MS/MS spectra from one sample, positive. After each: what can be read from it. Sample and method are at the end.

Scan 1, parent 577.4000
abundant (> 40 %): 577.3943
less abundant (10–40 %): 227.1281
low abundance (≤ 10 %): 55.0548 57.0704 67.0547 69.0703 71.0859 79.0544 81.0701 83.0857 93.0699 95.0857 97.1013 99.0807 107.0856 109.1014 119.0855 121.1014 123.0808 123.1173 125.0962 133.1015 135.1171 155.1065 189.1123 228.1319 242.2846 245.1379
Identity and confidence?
Candidate ion formulas, none certain: C36H53N2O4+ (94% of fragment height). If C36H53N2O4+: fragment formulas: 242.2846 C16H36N+, 227.1281 C12H19O4+, 189.1123 C9H17O4+, 155.1065 C9H15O2+, 135.1171 C10H15+, 123.1173 C9H15+, 119.0855 C9H11+, 109.1014 C8H13+, 107.0856 C8H11+, 99.0807 C6H11O+, 97.1013 C7H13+, 95.0857 C7H11+, 93.0699 C7H9+, 83.0857 C6H11+, 81.0701 C6H9+, 79.0544 C6H7+, 71.0859 C5H11+, 69.0703 C5H9+, 67.0547 C5H7+, 57.0704 C4H9+, 55.0548 C4H7+. RT = 5.2 min

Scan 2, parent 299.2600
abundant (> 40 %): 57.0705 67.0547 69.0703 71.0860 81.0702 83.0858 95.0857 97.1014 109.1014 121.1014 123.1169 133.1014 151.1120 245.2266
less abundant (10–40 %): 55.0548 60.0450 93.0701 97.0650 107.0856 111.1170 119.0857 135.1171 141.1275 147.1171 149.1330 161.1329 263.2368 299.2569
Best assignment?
Likely formula C18H34O3 ([M+H]+, ion C18H35O3+). (p = 0.83). RT = 5.3 min.
Peak formulas, by exact mass: 55.0548: C4H7+ | 57.0705: C4H9+ | 67.0547: C5H7+ | 69.0703: C5H9+ | 71.0860: C5H11+ | 81.0702: C6H9+ | 83.0858: C6H11+ | 93.0701: C7H9+ | 95.0857: C7H11+ | 97.0650: C6H9O+ | 97.1014: C7H13+ | 107.0856: C8H11+ | 109.1014: C8H13+ | 111.1170: C8H15+ | 119.0857: C9H11+ | 123.1169: C9H15+ | 135.1171: C10H15+ | 141.1275: C9H17O+ | 147.1171: C11H15+ | 149.1330: C11H17+ | 151.1120: C10H15O+ | 161.1329: C12H17+ | 245.2266: C18H29+ loss of 3 H2O | 263.2368: C18H31O+ loss of 2 H2O | 299.2569: precursor
Possible structures for C18H34O3 [M+H]+ (probability): 9-Oxooctadecanoic acid, CCCCCCCCCC(=O)CCCCCCCC(=O)O, p=46% | 10-Oxooctadecanoic acid, CCCCCCCCC(=O)CCCCCCCCC(=O)O, p=5% | FA 18:1+1O, CCCCCCCCC1OC1CCCCCCCC(=O)O, p=4% | not listed, p=45%

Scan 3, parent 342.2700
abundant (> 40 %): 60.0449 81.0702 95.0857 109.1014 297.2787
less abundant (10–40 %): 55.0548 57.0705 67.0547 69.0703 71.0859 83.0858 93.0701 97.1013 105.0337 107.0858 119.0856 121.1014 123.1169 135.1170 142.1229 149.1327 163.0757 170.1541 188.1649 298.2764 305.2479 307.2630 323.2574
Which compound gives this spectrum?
Low-mass fragments fit 142.1229 C8H16NO+, 135.1170 C10H15+, 123.1169 C9H15+, 119.0856 C9H11+, 109.1014 C8H13+, 107.0858 C8H11+, 97.1013 C7H13+, 95.0857 C7H11+, 93.0701 C7H9+, 83.0858 C6H11+, 81.0702 C6H9+, 71.0859 C5H11+, 69.0703 C5H9+, 67.0547 C5H7+, 60.0449 C2H6NO+, 57.0705 C4H9+, 55.0548 C4H7+. RT = 5.3 min

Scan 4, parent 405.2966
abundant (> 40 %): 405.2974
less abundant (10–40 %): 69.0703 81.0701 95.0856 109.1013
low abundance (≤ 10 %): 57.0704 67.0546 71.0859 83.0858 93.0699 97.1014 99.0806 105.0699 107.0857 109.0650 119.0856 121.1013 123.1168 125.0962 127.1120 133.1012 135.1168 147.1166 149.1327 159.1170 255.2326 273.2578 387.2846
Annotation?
Best ion formula, uncertain: C23H42NaO4+. This ion alone may not settle the call. (p = 0.65). RT = 5.6 min.
Peak formulas, by exact mass: 57.0704: C4H9+ | 67.0546: C5H7+ | 69.0703: C5H9+ | 71.0859: C5H11+ | 81.0701: C6H9+ | 83.0858: C6H11+ | 93.0699: C7H9+ | 95.0856: C7H11+ | 97.1014: C7H13+ | 99.0806: C6H11O+ | 105.0699: C8H9+ | 107.0857: C8H11+ | 109.0650: C7H9O+ | 109.1013: C8H13+ | 119.0856: C9H11+ | 123.1168: C9H15+ | 127.1120: C8H15O+ | 135.1168: C10H15+ | 147.1166: C11H15+ | 149.1327: C11H17+ | 159.1170: C12H15+ | 255.2326: C16H31O2+ | 273.2578: C20H33+ | 405.2974: precursor

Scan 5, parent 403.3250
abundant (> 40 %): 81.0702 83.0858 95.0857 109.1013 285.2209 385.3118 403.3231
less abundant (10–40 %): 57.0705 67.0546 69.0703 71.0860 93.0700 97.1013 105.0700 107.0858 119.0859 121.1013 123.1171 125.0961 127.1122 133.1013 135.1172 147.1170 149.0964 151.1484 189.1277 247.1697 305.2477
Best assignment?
Low-mass fragments fit 151.1484 C11H19+, 149.0964 C10H13O+, 147.1170 C11H15+, 135.1172 C10H15+, 127.1122 C8H15O+, 123.1171 C9H15+, 119.0859 C9H11+, 109.1013 C8H13+, 107.0858 C8H11+, 105.0700 C8H9+, 97.1013 C7H13+, 95.0857 C7H11+, 93.0700 C7H9+, 83.0858 C6H11+, 81.0702 C6H9+, 71.0860 C5H11+, 69.0703 C5H9+, 67.0546 C5H7+, 57.0705 C4H9+. RT = 5.6 min

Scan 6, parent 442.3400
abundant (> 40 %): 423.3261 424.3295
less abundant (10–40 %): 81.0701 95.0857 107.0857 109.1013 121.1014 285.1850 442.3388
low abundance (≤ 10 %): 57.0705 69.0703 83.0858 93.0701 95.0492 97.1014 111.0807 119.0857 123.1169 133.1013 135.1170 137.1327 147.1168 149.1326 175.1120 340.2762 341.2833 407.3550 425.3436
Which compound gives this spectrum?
Likely formula C29H44O3 ([M+H]+, ion C29H45O3+). What was isolated is the M+1 isotope of that ion. (p = 0.70). RT = 5.7 min

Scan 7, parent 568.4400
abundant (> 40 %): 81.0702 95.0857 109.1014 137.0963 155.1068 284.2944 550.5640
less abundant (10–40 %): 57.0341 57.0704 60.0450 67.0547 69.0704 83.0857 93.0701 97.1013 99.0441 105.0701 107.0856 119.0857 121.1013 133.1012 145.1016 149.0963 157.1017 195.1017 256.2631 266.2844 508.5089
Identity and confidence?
Low-mass fragments fit 157.1017 C12H13+, 155.1068 C9H15O2+, 149.0963 C10H13O+, 145.1016 C11H13+, 137.0963 C9H13O+, 119.0857 C9H11+, 109.1014 C8H13+, 107.0856 C8H11+, 105.0701 C8H9+, 99.0441 C5H7O2+, 97.1013 C7H13+, 95.0857 C7H11+, 93.0701 C7H9+, 83.0857 C6H11+, 81.0702 C6H9+, 69.0704 C5H9+, 67.0547 C5H7+, 60.0450 C2H6NO+, 57.0704 C4H9+, 57.0341 C3H5O+. Candidate ion formulas, none certain: C29H62NO9+ (90% of fragment height). RT = 6.0 min

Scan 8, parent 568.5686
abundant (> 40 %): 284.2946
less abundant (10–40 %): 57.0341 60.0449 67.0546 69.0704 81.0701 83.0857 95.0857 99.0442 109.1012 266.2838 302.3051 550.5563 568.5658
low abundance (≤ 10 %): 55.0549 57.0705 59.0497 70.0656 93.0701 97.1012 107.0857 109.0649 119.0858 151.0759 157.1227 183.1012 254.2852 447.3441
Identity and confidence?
A weak lead: Cer 36:0;O2, C36H73NO3, [M+H]+. (p = 0.63). RT = 6.4 min.
Peak formulas, by exact mass: 55.0549: C4H7+ | 57.0341: C3H5O+ | 57.0705: C4H9+ | 59.0497: C3H7O+ | 60.0449: C2H6NO+ | 67.0546: C5H7+ | 69.0704: C5H9+ | 70.0656: C4H8N+ | 81.0701: C6H9+ | 83.0857: C6H11+ | 93.0701: C7H9+ | 95.0857: C7H11+ | 97.1012: C7H13+ | 99.0442: C5H7O2+ | 107.0857: C8H11+ | 109.0649: C7H9O+ | 109.1012: C8H13+ | 119.0858: C9H11+ | 157.1227: C9H17O2+ | 254.2852: C17H36N+ | 266.2838: C18H36N+ | 284.2946: C18H38NO+ | 302.3051: C18H40NO2+ | 550.5563: C36H72NO2+ loss of H2O | 568.5658: precursor

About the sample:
Organism or sample type: Homo sapiens
Instrument: Q Exactive
Sample metadata: material: anal region; clinical group: healthy; method: C18 positive ESI, Q Exactive; extract: ethanol-water (9:1)
Dataset: Amerindians UrbanizationGradient
